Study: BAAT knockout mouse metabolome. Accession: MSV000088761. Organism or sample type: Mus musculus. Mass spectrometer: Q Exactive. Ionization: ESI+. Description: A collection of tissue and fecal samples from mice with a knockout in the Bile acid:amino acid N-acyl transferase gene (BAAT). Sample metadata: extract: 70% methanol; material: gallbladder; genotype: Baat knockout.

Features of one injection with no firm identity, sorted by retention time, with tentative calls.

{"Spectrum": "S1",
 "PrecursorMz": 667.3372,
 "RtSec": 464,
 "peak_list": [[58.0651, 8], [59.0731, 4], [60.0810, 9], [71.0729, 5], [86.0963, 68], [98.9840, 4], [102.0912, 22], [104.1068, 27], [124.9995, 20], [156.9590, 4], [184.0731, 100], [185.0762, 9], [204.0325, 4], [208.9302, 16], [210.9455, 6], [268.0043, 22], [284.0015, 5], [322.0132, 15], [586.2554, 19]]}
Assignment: Fragments with one fitting formula: 104.1068 C5H14NO+, 102.0912 C5H12NO+, 86.0963 C5H12N+, 60.0810 C3H10N+, 58.0651 C3H8N+. Commonly read as 104.1068 (choline), though other structures fit.

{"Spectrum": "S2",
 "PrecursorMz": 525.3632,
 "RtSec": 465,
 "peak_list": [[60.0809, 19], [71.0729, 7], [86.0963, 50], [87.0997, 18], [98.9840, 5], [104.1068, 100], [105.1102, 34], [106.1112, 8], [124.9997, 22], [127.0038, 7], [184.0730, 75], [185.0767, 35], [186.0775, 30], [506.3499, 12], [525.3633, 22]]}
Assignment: Fragments with one fitting formula: 104.1068 C5H14NO+, 86.0963 C5H12N+, 60.0809 C3H10N+. Commonly read as 104.1068 (choline), though other structures fit.

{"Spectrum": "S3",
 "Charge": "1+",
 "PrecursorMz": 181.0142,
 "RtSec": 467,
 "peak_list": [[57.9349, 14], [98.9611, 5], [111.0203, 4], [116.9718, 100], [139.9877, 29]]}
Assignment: Likely inorganic or metal-containing ion.
